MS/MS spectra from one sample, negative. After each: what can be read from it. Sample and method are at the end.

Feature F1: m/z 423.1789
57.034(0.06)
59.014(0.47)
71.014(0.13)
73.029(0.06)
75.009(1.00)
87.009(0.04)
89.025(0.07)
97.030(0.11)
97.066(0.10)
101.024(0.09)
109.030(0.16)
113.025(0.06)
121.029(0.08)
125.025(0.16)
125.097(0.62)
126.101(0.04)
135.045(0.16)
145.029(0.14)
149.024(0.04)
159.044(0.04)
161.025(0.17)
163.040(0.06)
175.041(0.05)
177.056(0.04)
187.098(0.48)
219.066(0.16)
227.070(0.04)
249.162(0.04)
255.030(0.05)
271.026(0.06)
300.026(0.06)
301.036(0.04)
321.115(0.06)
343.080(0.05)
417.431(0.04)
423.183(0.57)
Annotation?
Small ions: 125.097 C8H13O-, 125.025 C6H5O3-, 121.029 C7H5O2-, 113.025 C5H5O3-, 109.030 C6H5O2-, 101.024 C4H5O3-, 97.066 C6H9O-, 97.030 C5H5O2-, 89.025 C3H5O3-, 75.009 C2H3O3-, 73.029 C3H5O2-, 71.014 C3H3O2-, 59.014 C2H3O2-, 57.034 C3H5O-. Energy setting: 27.5.

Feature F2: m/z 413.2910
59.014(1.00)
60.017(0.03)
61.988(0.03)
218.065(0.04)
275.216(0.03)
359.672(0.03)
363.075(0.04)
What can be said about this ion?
Small ions: 59.014 C2H3O2-. Tentative formulas, best first: C23H41O6- 0.81. Energy setting: 27.5.

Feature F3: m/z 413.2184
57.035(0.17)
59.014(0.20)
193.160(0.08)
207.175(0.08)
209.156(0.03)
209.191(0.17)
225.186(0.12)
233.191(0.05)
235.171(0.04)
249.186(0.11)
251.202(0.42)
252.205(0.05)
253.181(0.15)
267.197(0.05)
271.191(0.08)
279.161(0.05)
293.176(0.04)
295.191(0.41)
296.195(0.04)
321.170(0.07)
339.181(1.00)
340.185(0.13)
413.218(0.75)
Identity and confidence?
The ion is C21H33O8-. Estimated probability 0.98. Energy setting: 27.5.
Assigned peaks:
57.035 = C3H5O-
59.014 = C2H3O2-
193.160 = C13H21O-
207.175 = C14H23O-
209.191 = C14H25O-
225.186 = C14H25O2-
233.191 = C16H25O-
249.186 = C16H25O2-
251.202 = C16H27O2-
253.181 = C15H25O3-
267.197 = C16H27O3-
271.191 = C15H27O4-
279.161 = C16H23O4-
293.176 = C17H25O4-
295.191 = C17H27O4-
413.218 = precursor

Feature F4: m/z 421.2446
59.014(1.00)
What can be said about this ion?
Tentative composition C20H37O9-. Estimated probability 0.54. Energy setting: 27.5.
Assigned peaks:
59.014 = C2H3O2-

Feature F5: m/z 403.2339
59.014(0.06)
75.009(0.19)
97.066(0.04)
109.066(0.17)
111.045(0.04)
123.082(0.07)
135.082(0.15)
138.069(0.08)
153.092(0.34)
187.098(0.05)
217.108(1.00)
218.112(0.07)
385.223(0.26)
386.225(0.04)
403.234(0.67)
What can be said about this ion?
C20H35O8-; most likely C20H36O8 as [M-H]-. No structure assigned. Estimated probability 0.84. Energy setting: 27.5.
Assigned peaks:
59.014 = C2H3O2-
75.009 = C2H3O3-
109.066 = C7H9O-
123.082 = C8H11O-
135.082 = C9H11O-
153.092 = C9H13O2-
187.098 = C9H15O4-
217.108 = C10H17O5-
385.223 = C20H33O7-
403.234 = precursor

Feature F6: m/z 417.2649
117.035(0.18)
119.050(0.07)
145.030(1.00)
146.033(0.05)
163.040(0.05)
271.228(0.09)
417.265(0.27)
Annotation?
Likely O=C(O)CCCCCCCCCCCCCCCOC(=O)C=Cc1ccc(O)cc1 or a close isomer (C25H38O5, [M-H]-). Class: Cinnamic acids and derivatives. Estimated probability 0.75. Energy setting: 27.5.
Assigned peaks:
117.035 = C8H5O-
119.050 = C8H7O-
145.030 = C9H5O2-
163.040 = C9H7O3-
271.228 = C16H31O3-
417.265 = precursor
Ranked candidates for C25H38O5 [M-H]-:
0.75 O=C(O)CCCCCCCCCCCCCCCOC(=O)C=Cc1ccc(O)cc1
0.25 other

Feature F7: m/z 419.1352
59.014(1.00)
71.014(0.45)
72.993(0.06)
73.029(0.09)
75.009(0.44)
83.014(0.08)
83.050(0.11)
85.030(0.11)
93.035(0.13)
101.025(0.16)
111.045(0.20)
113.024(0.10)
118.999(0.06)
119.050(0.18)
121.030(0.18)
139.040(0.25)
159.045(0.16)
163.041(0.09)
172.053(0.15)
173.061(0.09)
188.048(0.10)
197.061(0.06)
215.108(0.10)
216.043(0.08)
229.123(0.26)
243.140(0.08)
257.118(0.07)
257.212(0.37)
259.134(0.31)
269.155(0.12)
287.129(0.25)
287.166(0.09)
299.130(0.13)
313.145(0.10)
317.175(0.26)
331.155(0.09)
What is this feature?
C21H23O9-; most likely C21H24O9 as [M-H]-. No structure assigned. Estimated probability 0.71. Energy setting: 27.5.
Assigned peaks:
59.014 = C2H3O2-
71.014 = C3H3O2-
72.993 = C2HO3-
73.029 = C3H5O2-
75.009 = C2H3O3-
83.014 = C4H3O2-
83.050 = C5H7O-
85.030 = C4H5O2-
93.035 = C6H5O-
101.025 = C4H5O3-
111.045 = C6H7O2-
113.024 = C5H5O3-
118.999 = C3H3O5-
119.050 = C8H7O-
121.030 = C7H5O2-
139.040 = C7H7O3-
159.045 = C10H7O2-
163.041 = C9H7O3-
172.053 = C11H8O2-•
173.061 = C11H9O2-
188.048 = C11H8O3-•
197.061 = C13H9O2-
215.108 = C14H15O2-
229.123 = C15H17O2-
243.140 = C16H19O2-
257.118 = C16H17O3-
269.155 = C18H21O2-
287.129 = C17H19O4-
287.166 = C18H23O3-
299.130 = C18H19O4-
313.145 = C19H21O4-
331.155 = C19H23O5-

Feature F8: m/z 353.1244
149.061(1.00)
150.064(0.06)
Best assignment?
[M-H]- of C17H22O8; a weak lead is C=CCc1ccc(O)c(OC2OC(COC(C)=O)C(O)C(O)C2O)c1 or something close to it. Estimated probability 0.50. Energy setting: 27.5.
Assigned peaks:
149.061 = C9H9O2-

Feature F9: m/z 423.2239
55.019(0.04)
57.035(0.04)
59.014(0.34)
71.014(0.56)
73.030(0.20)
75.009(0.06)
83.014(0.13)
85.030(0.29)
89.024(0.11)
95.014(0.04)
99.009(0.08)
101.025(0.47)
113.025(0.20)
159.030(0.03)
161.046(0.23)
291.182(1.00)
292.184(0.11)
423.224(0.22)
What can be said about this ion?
[M-H]- of C19H36O10; a weak lead is CCCCCCCCOC1OC(COC2OCC(O)C(O)C2O)C(O)C(O)C1O or something close to it. Class: Fatty Acyls. Estimated probability 0.70. Energy setting: 27.5.
Assigned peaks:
59.014 = C2H3O2-
71.014 = C3H3O2-
73.030 = C3H5O2-
75.009 = C2H3O3-
83.014 = C4H3O2-
85.030 = C4H5O2-
89.024 = C3H5O3-
95.014 = C5H3O2-
99.009 = C4H3O3-
101.025 = C4H5O3-
113.025 = C5H5O3-
161.046 = C6H9O5-
291.182 = C14H27O6-
423.224 = precursor

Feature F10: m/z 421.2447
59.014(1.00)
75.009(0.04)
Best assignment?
Tentative composition C20H37O9-. Estimated probability 0.54. Energy setting: 27.5.
Assigned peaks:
59.014 = C2H3O2-

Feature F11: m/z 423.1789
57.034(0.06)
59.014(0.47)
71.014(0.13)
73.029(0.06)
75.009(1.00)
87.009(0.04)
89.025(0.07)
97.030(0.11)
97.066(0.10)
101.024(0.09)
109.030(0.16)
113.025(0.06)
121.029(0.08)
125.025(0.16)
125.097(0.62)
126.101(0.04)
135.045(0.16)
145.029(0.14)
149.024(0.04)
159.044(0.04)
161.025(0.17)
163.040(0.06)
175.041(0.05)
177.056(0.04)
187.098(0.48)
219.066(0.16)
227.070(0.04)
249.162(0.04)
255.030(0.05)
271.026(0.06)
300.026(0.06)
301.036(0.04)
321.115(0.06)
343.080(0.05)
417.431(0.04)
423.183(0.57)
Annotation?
Small ions: 125.097 C8H13O-, 125.025 C6H5O3-, 121.029 C7H5O2-, 113.025 C5H5O3-, 109.030 C6H5O2-, 101.024 C4H5O3-, 97.066 C6H9O-, 97.030 C5H5O2-, 89.025 C3H5O3-, 75.009 C2H3O3-, 73.029 C3H5O2-, 71.014 C3H3O2-, 59.014 C2H3O2-, 57.034 C3H5O-. Energy setting: 27.5.

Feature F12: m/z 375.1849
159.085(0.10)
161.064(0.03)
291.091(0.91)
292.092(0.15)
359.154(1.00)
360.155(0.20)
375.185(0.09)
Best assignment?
Tentative formulas, best first: C18H31O6S- 0.26. Energy setting: 27.5.

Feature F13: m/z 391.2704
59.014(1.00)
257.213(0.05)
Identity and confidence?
Tentative composition C20H39O7-. Estimated probability 0.86. Energy setting: 27.5.
Assigned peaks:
59.014 = C2H3O2-
257.213 = C15H29O3-

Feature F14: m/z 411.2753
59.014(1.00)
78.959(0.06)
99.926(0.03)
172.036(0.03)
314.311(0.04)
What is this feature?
C23H39O6-; most likely C23H40O6 as [M-H]-. No structure assigned. Estimated probability 0.88. Energy setting: 27.5.
Assigned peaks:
59.014 = C2H3O2-

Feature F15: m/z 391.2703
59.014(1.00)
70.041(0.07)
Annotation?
C20H39O7-; most likely C20H40O7 as [M-H]-. No structure assigned. Estimated probability 0.75. Energy setting: 27.5.
Assigned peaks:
59.014 = C2H3O2-

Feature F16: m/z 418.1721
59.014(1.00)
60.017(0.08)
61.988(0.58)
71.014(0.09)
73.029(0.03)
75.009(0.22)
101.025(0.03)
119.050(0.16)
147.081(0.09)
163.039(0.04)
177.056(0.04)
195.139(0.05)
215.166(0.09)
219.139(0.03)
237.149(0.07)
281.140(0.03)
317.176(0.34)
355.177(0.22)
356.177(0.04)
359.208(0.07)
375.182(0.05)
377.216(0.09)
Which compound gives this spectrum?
Small ions: 75.009 C2H3O3-, 71.014 C3H3O2-, 59.014 C2H3O2-. Energy setting: 27.5.

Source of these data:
Study organism: Nephrolepis auriculata
Acquired on: Q Exactive
Study: Reference metabolome of Nephrolepis auriculata, several tissues, redundant spectra removed
